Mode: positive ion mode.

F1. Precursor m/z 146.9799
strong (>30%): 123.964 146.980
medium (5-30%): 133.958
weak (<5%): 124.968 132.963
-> Reads as inorganic or metal-containing ion. It comes off at 9.6 min.

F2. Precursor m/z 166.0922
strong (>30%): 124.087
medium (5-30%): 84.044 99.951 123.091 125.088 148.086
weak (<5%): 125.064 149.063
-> No confident formula. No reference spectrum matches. It comes off at 9.7 min.

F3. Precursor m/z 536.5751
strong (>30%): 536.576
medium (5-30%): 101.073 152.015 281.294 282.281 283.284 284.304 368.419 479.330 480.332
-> Best ion formula, uncertain: C36H74NO+. This scan alone may not settle the call. It comes off at 9.7 min.

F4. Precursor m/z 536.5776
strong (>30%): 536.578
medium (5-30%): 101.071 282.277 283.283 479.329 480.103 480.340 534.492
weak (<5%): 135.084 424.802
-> Best ion formula, uncertain: C36H74NO+. This scan alone may not settle the call. It comes off at 9.7 min.

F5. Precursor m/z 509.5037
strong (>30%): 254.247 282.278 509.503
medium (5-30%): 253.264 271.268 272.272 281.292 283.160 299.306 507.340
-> Best ion formula, uncertain: C32H65N2O2+. This scan alone may not settle the call. It comes off at 9.8 min.
Candidates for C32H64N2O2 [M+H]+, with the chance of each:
N-[2-(tetradecanoylamino)ethyl]hexadecanamide, CCCCCCCCCCCCCCCC(=O)NCCNC(=O)CCCCCCCCCCCCC 0.11
N-[4-(tetradecanoylamino)butyl]tetradecanamide, CCCCCCCCCCCCCC(=O)NCCCCNC(=O)CCCCCCCCCCCCC 0.03
other 0.86
Annotated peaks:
509.503: precursor
299.306: C18H39N2O+
282.278: C18H36NO+
254.247: C16H32NO+
253.264: C16H33N2+

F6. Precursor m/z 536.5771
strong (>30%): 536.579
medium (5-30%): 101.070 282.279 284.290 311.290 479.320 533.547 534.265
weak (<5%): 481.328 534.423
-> Best ion formula, uncertain: C36H74NO+. It comes off at 9.8 min.

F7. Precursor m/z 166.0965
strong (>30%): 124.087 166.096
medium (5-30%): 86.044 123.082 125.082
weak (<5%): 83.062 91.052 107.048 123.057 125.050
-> Likely formula C8H11N3O ([M+H]+, ion C8H12N3O+). This scan alone may not settle the call. It comes off at 9.8 min.
Candidates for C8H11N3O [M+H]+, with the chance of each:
N-(2,5-dimethylpyrimidin-4-yl)acetamide, CC(=O)Nc1nc(C)ncc1C (in silico) 0.07
CC(=O)Nc1cnc(C)nc1C (in silico) 0.03
CC(=O)Nc1nc(C)cnc1C (in silico) 0.03
other 0.87
Annotated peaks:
166.096: precursor
124.087: C6H10N3+
107.048: C7H7O+

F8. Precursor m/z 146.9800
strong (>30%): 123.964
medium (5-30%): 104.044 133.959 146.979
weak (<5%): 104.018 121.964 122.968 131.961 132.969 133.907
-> Reads as inorganic or metal-containing ion. It comes off at 9.8 min.

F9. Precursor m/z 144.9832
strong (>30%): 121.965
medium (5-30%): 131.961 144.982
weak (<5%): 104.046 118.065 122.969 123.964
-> Best ion formula, uncertain: C5H2N2NaS+. The call may need more than this one scan. Some main peaks are unassigned, so the spectrum may be mixed. It comes off at 10.0 min.

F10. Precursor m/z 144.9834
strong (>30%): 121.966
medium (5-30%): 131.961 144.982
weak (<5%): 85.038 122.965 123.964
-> Best ion formula, uncertain: C5H2N2NaS+. The call may need more than this one scan. Some main peaks are unassigned, so the spectrum may be mixed. It comes off at 10.0 min.

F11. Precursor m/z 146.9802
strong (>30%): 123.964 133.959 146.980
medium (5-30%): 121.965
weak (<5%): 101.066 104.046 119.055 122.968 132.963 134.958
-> Reads as inorganic or metal-containing ion. It comes off at 10.1 min.

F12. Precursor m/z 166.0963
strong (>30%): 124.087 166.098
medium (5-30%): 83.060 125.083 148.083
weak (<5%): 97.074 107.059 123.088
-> Likely formula C8H11N3O ([M+H]+, ion C8H12N3O+). It comes off at 10.1 min.
Candidates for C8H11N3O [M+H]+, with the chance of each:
N-(2,5-dimethylpyrimidin-4-yl)acetamide, CC(=O)Nc1nc(C)ncc1C (in silico) 0.09
CC(=O)Nc1cnc(C)nc1C (in silico) 0.04
CC(=O)Nc1nc(C)cnc1C (in silico) 0.04
other 0.83
Annotated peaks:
166.098: precursor
124.087: C6H10N3+
107.059: C6H7N2+
83.060: C4H7N2+

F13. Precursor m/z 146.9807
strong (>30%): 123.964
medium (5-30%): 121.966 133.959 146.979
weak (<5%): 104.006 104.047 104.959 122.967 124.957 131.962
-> Reads as inorganic or metal-containing ion. It comes off at 10.2 min.

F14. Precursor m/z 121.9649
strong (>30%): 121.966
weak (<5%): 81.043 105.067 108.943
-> Reads as inorganic or metal-containing ion. This scan alone may not settle the call. It comes off at 10.2 min.

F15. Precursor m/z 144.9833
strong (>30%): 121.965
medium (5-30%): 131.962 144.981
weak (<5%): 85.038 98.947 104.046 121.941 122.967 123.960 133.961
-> Best ion formula, uncertain: C5H2N2NaS+. This scan alone may not settle the call. Some main peaks are unassigned, so the spectrum may be mixed. It comes off at 10.2 min.

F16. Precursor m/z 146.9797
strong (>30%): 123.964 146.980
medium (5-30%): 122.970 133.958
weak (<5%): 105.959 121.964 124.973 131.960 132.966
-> Reads as inorganic or metal-containing ion. It comes off at 10.3 min.

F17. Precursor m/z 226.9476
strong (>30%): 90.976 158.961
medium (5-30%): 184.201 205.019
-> Reads as inorganic or metal-containing ion. This scan alone may not settle the call. It comes off at 10.3 min.

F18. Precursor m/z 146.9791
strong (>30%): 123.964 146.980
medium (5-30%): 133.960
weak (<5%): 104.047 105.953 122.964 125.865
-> Reads as inorganic or metal-containing ion. It comes off at 10.4 min.

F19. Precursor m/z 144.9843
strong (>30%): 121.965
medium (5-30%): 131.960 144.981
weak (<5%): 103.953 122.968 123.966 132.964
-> Reads as inorganic or metal-containing ion. It comes off at 10.4 min.

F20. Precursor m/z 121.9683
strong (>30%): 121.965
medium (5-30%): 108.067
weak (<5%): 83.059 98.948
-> Reads as inorganic or metal-containing ion. This scan alone may not settle the call. It comes off at 10.4 min.

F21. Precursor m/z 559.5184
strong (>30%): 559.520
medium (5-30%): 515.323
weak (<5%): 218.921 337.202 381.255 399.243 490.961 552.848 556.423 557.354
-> Best ion formula, uncertain: C34H68N2NaO2+. Another ion of the same compound would help confirm this. It comes off at 10.5 min.

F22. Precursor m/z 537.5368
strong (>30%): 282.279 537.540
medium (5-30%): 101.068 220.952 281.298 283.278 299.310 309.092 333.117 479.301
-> Best ion formula, uncertain: C34H69N2O2+. It comes off at 10.5 min.
Candidates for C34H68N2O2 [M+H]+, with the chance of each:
N-[2-(hexadecanoylamino)ethyl]hexadecanamide, CCCCCCCCCCCCCCCC(=O)NCCNC(=O)CCCCCCCCCCCCCCC 0.38
2-hexyl-N-[2-(2-hexyldecanoylamino)ethyl]decanamide, CCCCCCCCC(CCCCCC)C(=O)NCCNC(=O)C(CCCCCC)CCCCCCCC 0.03
other 0.59
Annotated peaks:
537.540: precursor
282.279: C18H36NO+

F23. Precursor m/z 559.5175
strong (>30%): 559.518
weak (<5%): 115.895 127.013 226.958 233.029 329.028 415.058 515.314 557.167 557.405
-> Best ion formula, uncertain: C34H68N2NaO2+. Another ion of the same compound would help confirm this. It comes off at 10.5 min.

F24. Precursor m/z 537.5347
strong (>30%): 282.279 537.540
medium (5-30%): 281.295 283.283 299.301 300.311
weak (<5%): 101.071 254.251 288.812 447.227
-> [M+H]+ of C34H68N2O2; a weak lead is N-[2-(hexadecanoylamino)ethyl]hexadecanamide, CCCCCCCCCCCCCCCC(=O)NCCNC(=O)CCCCCCCCCCCCCCC or something close to it. Likely class: Fatty Acyls. This scan alone may not settle the call. It comes off at 10.5 min.
Candidates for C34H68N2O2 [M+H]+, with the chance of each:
N-[2-(hexadecanoylamino)ethyl]hexadecanamide, CCCCCCCCCCCCCCCC(=O)NCCNC(=O)CCCCCCCCCCCCCCC 0.53
other 0.47
Annotated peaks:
537.540: precursor
282.279: C18H36NO+
281.295: C18H37N2+

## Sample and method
Organism: Homo sapiens
Mass spectrometer: maXis
Study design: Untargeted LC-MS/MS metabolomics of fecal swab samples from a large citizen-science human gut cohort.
Material: feces
Extract: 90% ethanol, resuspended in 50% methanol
Project: AmericanGut3K dataset
MassIVE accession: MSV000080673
